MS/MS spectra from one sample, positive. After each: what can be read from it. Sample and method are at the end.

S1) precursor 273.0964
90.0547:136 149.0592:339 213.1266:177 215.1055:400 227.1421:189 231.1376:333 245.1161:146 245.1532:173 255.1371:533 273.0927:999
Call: Low-mass fragments fit 90.0547 C3H8NO2+. No formula scored well. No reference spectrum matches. RT 420 s.

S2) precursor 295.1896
95.0853:223(C7H11+) 99.0439:310(C5H7O2+) 109.1010:238(C8H13+) 123.0802:357(C8H11O+) 137.0958:357(C9H13O+) 159.1165:218(C12H15+) 221.1148:266 235.0959:247 237.1092:254 295.1858:999
Call: Ion C17H27O4+, likely [M+H]+ of C17H26O4; structure open. RT 268 s.

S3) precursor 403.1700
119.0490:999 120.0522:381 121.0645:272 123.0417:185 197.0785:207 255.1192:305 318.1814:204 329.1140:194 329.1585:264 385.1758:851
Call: No formula scored well. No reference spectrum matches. RT 376 s.

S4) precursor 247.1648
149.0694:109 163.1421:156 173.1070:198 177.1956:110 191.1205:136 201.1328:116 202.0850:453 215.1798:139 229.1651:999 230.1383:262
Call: Neutral losses: NH3 to 230.1383. No formula scored well. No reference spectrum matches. RT 203 s.

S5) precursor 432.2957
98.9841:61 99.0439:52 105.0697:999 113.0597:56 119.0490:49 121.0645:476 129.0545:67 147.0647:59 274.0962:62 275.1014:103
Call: Low-mass fragments fit 129.0545 C6H9O3+, 113.0597 C6H9O2+, 105.0697 C8H9+, 99.0439 C5H7O2+. No formula scored well. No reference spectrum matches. RT 377 s.

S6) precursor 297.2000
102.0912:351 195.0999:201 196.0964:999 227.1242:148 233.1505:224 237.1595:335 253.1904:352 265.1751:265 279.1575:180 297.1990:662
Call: Neutral losses: CH4O to 265.1751. Low-mass fragments fit 102.0912 C5H12NO+. No formula scored well. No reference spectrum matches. RT 345 s.

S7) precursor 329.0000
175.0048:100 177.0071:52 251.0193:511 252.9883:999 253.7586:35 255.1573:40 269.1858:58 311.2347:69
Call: The ion is C10H14KN2O4S2+. A better scan would help confirm this. RT 489 s.

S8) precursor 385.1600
91.0541:80(C7H7+) 95.0490:55(C6H7O+) 113.0595:42(C6H9O2+) 119.0489:999(C8H7O+) 129.0543:31 249.1115:39
Call: Ion C22H25O6+, likely [M+H]+ of C22H24O6; structure open. Likely class: Benzene and substituted derivatives. RT 398 s.
Structure candidates for C22H24O6 [M+H]+, most likely first: COC1CC(OC(=O)c2ccc(C)cc2)C(COC(=O)c2ccc(C)cc2)O1: 0.09 | COC1CC(OC(=O)c2ccc(C)cc2)C(OC(=O)c2ccc(C)cc2)CO1: 0.04 | not listed: 0.87

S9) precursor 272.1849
90.0549:930(C3H8NO2+) 109.0644:133(C7H9O+) 111.0439:592(C6H7O2+) 167.1063:999(C10H15O2+) 195.1379:96(C12H19O2+) 209.1169:398(C12H17O3+) 219.1005:158 237.1108:292 255.1220:572 255.1596:86(C14H23O4+)
Call: Best ion formula, uncertain: C14H26NO4+. RT 184 s.

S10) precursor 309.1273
128.0525:235(C6H10NS+) 130.0496:66(C5H8NO3+) 136.0753:114(C8H10NO+ from *NC(=O)Cc1ccccc1) 146.0630:44(C6H12NOS+) 147.0760:91(C5H11N2O3+) 174.0579:999(C7H12NO2S+ from *CC1NC(C(=O)O)C(C)(C)S1) 177.1018:156(C10H13N2O+) 178.0857:31 263.1206:215(C14H19N2OS+) 309.1258:675(precursor)
Call: [M+H]+ of C15H20N2O3S, probably benzylpenilloic acid, CC1(C)SC(CNC(=O)Cc2ccccc2)NC1C(=O)O. RT 159 s.
Structure candidates for C15H20N2O3S [M+H]+, most likely first: benzylpenilloic acid, CC1(C)SC(CNC(=O)Cc2ccccc2)NC1C(=O)O: 0.77 | not listed: 0.23

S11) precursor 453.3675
209.2010:60(C13H25N2+) 210.1847:999(C13H24NO+) 226.1797:55(C13H24NO2+) 227.2113:451(C13H27N2O+) 292.2013:110(C18H28O3+•) 361.2353:90 408.2485:380 417.3464:67(C26H45N2O2+) 418.3306:70(C26H44NO3+) 436.3409:53(C26H46NO4+)
Call: Best ion formula, uncertain: C26H49N2O4+. RT 388 s.

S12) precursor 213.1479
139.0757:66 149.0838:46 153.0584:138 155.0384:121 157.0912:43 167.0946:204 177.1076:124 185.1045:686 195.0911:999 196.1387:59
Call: Best ion formula, uncertain: C12H21O3+. This spectrum alone may not be enough to confirm it. Some main peaks are unassigned, so the spectrum may be mixed. RT 314 s.

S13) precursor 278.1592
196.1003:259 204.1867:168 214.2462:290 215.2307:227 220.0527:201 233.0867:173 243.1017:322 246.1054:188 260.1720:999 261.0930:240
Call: Best ion formula, uncertain: C12H24NO6+. This ion alone may not settle the call. Some main peaks are unassigned, so the spectrum may be mixed. RT 189 s.

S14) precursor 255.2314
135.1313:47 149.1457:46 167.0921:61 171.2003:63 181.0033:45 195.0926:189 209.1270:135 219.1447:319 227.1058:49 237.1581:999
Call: Best ion formula, uncertain: C16H31O2+. A better scan would help confirm this. Some main peaks are unassigned, so the spectrum may be mixed. RT 64 s.

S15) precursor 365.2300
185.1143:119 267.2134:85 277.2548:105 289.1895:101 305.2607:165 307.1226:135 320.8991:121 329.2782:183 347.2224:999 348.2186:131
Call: Tentative formulas, best first: C21H33O5+, score 0.43. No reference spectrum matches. RT 50 s.

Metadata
Source: Homo sapiens
Mass spectrometer: LTQ Orbitrap Velos
Study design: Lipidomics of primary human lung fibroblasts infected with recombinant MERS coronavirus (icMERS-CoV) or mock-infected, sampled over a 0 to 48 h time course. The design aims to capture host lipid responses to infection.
Material: primary lung fibroblasts
Method: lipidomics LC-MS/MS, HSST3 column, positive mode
Treatment: mock infection (control)
Time: 48 h
Dataset: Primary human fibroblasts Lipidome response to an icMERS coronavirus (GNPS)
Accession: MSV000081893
